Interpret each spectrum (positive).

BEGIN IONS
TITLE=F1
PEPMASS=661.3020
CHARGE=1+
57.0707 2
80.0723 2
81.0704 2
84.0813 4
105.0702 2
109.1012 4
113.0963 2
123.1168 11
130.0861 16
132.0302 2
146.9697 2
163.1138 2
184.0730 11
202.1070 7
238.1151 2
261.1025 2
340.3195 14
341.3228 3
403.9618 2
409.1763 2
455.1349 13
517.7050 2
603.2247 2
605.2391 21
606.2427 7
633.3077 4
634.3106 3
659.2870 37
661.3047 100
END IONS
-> Precursor loses CO to 633.3077, C4H8 to 605.2391. Fragments with one fitting formula: 130.0861 C6H12NO2+, 113.0963 C7H13O+, 109.1012 C8H13+, 105.0702 C8H9+, 84.0813 C5H10N+, 81.0704 C6H9+. No formula scored well. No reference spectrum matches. Observed at 11.5 min. CE 30.

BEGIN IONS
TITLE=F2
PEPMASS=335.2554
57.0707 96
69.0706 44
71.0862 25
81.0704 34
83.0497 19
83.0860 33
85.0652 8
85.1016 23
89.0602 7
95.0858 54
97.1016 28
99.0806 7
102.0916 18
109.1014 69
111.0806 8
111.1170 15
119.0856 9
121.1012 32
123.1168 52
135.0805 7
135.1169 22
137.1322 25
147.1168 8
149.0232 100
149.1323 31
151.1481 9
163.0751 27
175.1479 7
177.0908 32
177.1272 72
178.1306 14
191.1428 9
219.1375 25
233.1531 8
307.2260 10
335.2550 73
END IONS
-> Likely formula C19H36O3 ([M+Na]+, ion C19H36NaO3+). Likely class: Fatty Acyls. Another ion of the same compound would help confirm this. Estimated probability 0.86. Observed at 11.4 min. CE 30.
Peak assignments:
- 57.0707 C4H9+
- 69.0706 C5H9+
- 71.0862 C5H11+
- 81.0704 C6H9+
- 83.0497 C5H7O+
- 83.0860 C6H11+
- 85.0652 C5H9O+
- 85.1016 C6H13+
- 95.0858 C7H11+
- 97.1016 C7H13+
- 99.0806 C6H11O+
- 109.1014 C8H13+
- 111.0806 C7H11O+
- 111.1170 C8H15+
- 119.0856 C9H11+
- 121.1012 C9H13+
- 135.0805 C9H11O+
- 135.1169 C10H15+
- 137.1322 C10H17+
- 147.1168 C11H15+
- 149.1323 C11H17+
- 151.1481 C11H19+
- 175.1479 C13H19+
- 177.1272 C12H17O+
- 307.2260 C17H32NaO3+ (C2H4 lost)
- 335.2550 precursor

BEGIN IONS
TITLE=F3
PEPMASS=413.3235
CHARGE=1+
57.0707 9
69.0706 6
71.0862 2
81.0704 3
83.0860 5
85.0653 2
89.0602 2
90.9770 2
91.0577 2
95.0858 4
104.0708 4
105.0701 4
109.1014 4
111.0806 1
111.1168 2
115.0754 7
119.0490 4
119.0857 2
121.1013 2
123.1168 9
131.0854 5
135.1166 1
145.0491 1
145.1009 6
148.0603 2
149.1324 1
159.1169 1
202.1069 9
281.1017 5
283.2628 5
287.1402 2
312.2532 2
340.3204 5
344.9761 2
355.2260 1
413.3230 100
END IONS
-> The ion is C22H46NaO5+. Likely class: Glycerolipids. Another ion of the same compound would help confirm this. Estimated probability 0.96. Observed at 11.5 min. CE 30.
Peak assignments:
- 57.0707 C4H9+
- 69.0706 C5H9+
- 71.0862 C5H11+
- 81.0704 C6H9+
- 83.0860 C6H11+
- 85.0653 C5H9O+
- 95.0858 C7H11+
- 105.0701 C8H9+
- 109.1014 C8H13+
- 111.0806 C7H11O+
- 111.1168 C8H15+
- 115.0754 C6H11O2+
- 119.0857 C9H11+
- 121.1013 C9H13+
- 131.0854 C10H11+
- 135.1166 C10H15+
- 145.1009 C11H13+
- 149.1324 C11H17+
- 159.1169 C12H15+
- 283.2628 C18H35O2+
- 413.3230 precursor

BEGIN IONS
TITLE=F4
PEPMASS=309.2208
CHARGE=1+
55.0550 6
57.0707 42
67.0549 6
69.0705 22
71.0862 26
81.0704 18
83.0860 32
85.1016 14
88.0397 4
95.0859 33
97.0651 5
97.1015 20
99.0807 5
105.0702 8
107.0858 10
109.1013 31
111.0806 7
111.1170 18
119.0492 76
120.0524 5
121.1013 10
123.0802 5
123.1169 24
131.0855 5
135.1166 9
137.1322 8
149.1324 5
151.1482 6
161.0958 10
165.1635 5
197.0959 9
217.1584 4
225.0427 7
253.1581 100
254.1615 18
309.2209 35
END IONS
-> Best ion formula, uncertain: C22H29O+. This spectrum alone may not be enough to confirm it. Estimated probability 0.70. Observed at 11.4 min. CE 30.
Peak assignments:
- 55.0550 C4H7+
- 57.0707 C4H9+
- 67.0549 C5H7+
- 69.0705 C5H9+
- 71.0862 C5H11+
- 81.0704 C6H9+
- 83.0860 C6H11+
- 85.1016 C6H13+
- 95.0859 C7H11+
- 97.0651 C6H9O+
- 97.1015 C7H13+
- 99.0807 C6H11O+
- 105.0702 C8H9+
- 107.0858 C8H11+
- 109.1013 C8H13+
- 111.0806 C7H11O+
- 111.1170 C8H15+
- 119.0492 C8H7O+
- 121.1013 C9H13+
- 123.0802 C8H11O+
- 131.0855 C10H11+
- 135.1166 C10H15+
- 137.1322 C10H17+
- 149.1324 C11H17+
- 151.1482 C11H19+
- 161.0958 C11H13O+
- 165.1635 C12H21+
- 197.0959 C14H13O+
- 217.1584 C15H21O+ (C7H8 lost)
- 309.2209 precursor
Structure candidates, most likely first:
- CC(C=CC=C(C)C=CC1C(C)=CC(O)CC1(C)C)=CC=CC=O as [M+H-H2O]+ 0.12
- CC(C=CC=C(C)C=CC=CC1=C(C)C=CCC1(C)C)=CC=O as [M+H]+ 0.07
- 2,6,11,15-tetramethyloctadeca-2,4,6,8,10,12,14,16-octaenal, CC=CC(C)=CC=CC(C)=CC=CC=C(C)C=CC=C(C)C=O as [M+H]+ 0.03
- other 0.78

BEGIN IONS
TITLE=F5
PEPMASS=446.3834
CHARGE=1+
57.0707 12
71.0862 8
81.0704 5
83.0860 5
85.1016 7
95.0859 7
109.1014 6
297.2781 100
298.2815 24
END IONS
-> Fragments with one fitting formula: 109.1014 C8H13+, 95.0859 C7H11+, 85.1016 C6H13+, 83.0860 C6H11+, 71.0862 C5H11+. No formula scored well. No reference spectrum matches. Observed at 11.4 min. CE 30.

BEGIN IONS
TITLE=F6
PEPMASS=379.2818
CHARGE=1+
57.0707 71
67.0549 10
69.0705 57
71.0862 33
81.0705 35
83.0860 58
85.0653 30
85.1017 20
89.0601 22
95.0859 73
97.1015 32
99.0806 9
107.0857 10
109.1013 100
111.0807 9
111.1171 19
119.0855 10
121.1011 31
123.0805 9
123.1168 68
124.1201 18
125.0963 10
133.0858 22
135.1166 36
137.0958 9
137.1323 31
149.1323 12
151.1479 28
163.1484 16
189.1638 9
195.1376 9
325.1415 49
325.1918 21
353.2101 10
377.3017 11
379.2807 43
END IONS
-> Likely formula C21H40O4 ([M+Na]+, ion C21H40NaO4+). Estimated probability 0.84. Observed at 11.5 min. CE 30.
Peak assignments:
- 57.0707 C4H9+
- 67.0549 C5H7+
- 69.0705 C5H9+
- 71.0862 C5H11+
- 81.0705 C6H9+
- 83.0860 C6H11+
- 85.0653 C5H9O+
- 85.1017 C6H13+
- 95.0859 C7H11+
- 97.1015 C7H13+
- 99.0806 C6H11O+
- 107.0857 C8H11+
- 109.1013 C8H13+
- 111.0807 C7H11O+
- 111.1171 C8H15+
- 119.0855 C9H11+
- 121.1011 C9H13+
- 123.0805 C8H11O+
- 125.0963 C8H13O+
- 135.1166 C10H15+
- 137.0958 C9H13O+
- 137.1323 C10H17+
- 149.1323 C11H17+
- 151.1479 C11H19+
- 163.1484 C12H19+
- 189.1638 C14H21+
- 195.1376 C12H19O2+
- 379.2807 precursor

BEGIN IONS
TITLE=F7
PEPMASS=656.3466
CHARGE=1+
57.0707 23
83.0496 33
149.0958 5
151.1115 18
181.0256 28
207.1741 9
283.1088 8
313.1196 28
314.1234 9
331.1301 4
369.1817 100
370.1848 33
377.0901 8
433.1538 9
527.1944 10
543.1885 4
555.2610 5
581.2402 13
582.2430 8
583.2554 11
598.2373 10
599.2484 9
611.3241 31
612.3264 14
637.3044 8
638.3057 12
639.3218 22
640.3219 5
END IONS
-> Precursor loses NH3 to 639.3218. Fragments with one fitting formula: 83.0496 C5H7O+. No formula scored well. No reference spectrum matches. Observed at 11.4 min. CE 30.

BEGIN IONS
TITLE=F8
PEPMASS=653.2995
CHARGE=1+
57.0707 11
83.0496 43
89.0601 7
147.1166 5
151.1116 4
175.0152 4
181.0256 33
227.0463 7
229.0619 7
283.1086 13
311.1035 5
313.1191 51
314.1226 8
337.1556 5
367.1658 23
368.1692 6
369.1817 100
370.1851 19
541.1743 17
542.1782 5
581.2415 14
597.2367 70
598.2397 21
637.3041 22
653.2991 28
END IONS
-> Best ion formula, uncertain: C33H51O9P2+. Observed at 11.4 min. CE 30.

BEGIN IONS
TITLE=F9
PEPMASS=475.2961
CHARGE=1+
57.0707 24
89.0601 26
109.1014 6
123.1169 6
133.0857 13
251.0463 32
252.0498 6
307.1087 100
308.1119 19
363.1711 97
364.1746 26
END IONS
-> Likely formula C28H43O4P ([M+H]+, ion C28H44O4P+). Observed at 11.4 min. CE 30.

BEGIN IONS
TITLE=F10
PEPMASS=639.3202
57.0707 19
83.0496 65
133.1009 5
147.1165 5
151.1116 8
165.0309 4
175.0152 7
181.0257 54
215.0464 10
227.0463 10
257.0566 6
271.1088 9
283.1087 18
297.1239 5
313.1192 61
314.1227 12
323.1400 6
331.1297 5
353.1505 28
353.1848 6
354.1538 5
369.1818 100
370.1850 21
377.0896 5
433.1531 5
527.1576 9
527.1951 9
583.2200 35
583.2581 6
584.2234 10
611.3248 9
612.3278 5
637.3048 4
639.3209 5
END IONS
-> Fragments with one fitting formula: 147.1165 C11H15+, 83.0496 C5H7O+. No formula scored well. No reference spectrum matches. The spectrum may be mixed. Observed at 11.4 min. CE 30.

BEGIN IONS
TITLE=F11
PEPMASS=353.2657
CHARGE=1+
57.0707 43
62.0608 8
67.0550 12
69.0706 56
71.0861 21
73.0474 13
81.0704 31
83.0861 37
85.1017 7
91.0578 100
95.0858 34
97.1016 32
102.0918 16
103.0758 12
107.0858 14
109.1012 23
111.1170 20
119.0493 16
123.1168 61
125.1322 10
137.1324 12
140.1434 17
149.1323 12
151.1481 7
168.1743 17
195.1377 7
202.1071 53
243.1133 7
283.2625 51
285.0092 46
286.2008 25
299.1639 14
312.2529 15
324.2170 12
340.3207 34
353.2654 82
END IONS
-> Reads as siloxane background ion. A better scan would help confirm this. Estimated probability 0.93. Observed at 11.4 min. CE 30.

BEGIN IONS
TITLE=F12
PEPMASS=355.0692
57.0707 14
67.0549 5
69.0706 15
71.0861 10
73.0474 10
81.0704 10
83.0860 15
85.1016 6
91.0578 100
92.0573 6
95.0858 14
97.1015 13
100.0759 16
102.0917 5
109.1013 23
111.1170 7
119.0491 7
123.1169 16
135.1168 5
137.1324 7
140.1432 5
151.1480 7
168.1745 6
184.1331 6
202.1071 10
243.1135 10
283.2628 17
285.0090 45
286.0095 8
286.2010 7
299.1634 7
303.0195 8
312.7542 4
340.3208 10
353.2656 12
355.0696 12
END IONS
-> Fragments with one fitting formula: 151.1480 C11H19+, 137.1324 C10H17+, 135.1168 C10H15+, 111.1170 C8H15+, 109.1013 C8H13+, 100.0759 C5H10NO+, 97.1015 C7H13+, 95.0858 C7H11+, 85.1016 C6H13+, 83.0860 C6H11+, 81.0704 C6H9+, 71.0861 C5H11+, 69.0706 C5H9+. No formula scored well. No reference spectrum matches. The spectrum may be mixed. Observed at 11.4 min. CE 30.

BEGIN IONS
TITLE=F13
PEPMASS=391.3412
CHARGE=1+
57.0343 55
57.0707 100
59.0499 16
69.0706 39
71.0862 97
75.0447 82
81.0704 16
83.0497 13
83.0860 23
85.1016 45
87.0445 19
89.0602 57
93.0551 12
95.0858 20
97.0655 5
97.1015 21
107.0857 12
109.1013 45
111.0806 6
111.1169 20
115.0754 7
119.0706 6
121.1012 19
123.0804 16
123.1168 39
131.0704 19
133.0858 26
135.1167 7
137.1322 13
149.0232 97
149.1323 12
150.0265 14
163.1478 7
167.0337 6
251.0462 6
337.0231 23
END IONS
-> Tentatively 3-(3-hexadecoxy-2-hydroxypropoxy)propane-1,2-diol, CCCCCCCCCCCCCCCCOCC(O)COCC(O)CO or a related isomer (C22H46O5, [M+H]+). Likely class: Glycerolipids. Estimated probability 0.52. Observed at 11.5 min. CE 30.
Peak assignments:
- 57.0343 C3H5O+
- 57.0707 C4H9+
- 59.0499 C3H7O+
- 69.0706 C5H9+
- 71.0862 C5H11+
- 75.0447 C3H7O2+
- 81.0704 C6H9+
- 83.0497 C5H7O+
- 83.0860 C6H11+
- 85.1016 C6H13+
- 87.0445 C4H7O2+
- 93.0551 C3H9O3+
- 95.0858 C7H11+
- 97.0655 C6H9O+
- 97.1015 C7H13+
- 107.0857 C8H11+
- 109.1013 C8H13+
- 111.0806 C7H11O+
- 111.1169 C8H15+
- 115.0754 C6H11O2+
- 119.0706 C5H11O3+
- 121.1012 C9H13+
- 123.0804 C8H11O+
- 131.0704 C6H11O3+
- 135.1167 C10H15+
- 137.1322 C10H17+
- 149.1323 C11H17+
- 163.1478 C12H19+
Structure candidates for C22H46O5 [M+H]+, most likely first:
- 3-(3-hexadecoxy-2-hydroxypropoxy)propane-1,2-diol, CCCCCCCCCCCCCCCCOCC(O)COCC(O)CO 0.21
- CC(C)CCCC(C)CCCC(C)CCCOCC(O)COCC(O)CO 0.14
- other 0.65

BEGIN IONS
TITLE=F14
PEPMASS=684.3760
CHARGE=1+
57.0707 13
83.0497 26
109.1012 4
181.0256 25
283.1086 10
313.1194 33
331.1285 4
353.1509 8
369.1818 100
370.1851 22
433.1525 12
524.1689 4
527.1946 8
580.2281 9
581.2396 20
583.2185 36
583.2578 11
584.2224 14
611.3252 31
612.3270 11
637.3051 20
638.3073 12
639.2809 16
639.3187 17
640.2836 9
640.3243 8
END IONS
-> Precursor loses C2H7N to 639.3187. Fragments with one fitting formula: 83.0497 C5H7O+. No formula scored well. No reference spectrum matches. Observed at 11.4 min. CE 30.

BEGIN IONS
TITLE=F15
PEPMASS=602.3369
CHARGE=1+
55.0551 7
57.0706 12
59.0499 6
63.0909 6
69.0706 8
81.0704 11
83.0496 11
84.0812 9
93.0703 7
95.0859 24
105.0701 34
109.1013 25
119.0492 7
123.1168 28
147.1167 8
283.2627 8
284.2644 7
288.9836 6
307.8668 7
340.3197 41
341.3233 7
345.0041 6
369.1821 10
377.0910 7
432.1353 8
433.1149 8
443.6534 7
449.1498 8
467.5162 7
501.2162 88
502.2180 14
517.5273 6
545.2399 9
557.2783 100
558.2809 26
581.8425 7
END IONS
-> Fragments with one fitting formula: 147.1167 C11H15+, 109.1013 C8H13+, 105.0701 C8H9+, 95.0859 C7H11+, 93.0703 C7H9+, 84.0812 C5H10N+, 83.0496 C5H7O+, 81.0704 C6H9+, 69.0706 C5H9+. No formula scored well. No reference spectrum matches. Observed at 11.5 min. CE 30.

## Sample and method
Organism: Cricetulus griseus
Instrument: Thermo Q Exactive Orbitrap
Extract: acidified chloroform/methanol (1:2)
Material: Golgi membrane from CHO cells
Sample metadata: Golgi membrane sample; chromatography: Reversed phase; ACQUITY BEH C8 column (2.1 × 100 mm, 1.7 µm)
Data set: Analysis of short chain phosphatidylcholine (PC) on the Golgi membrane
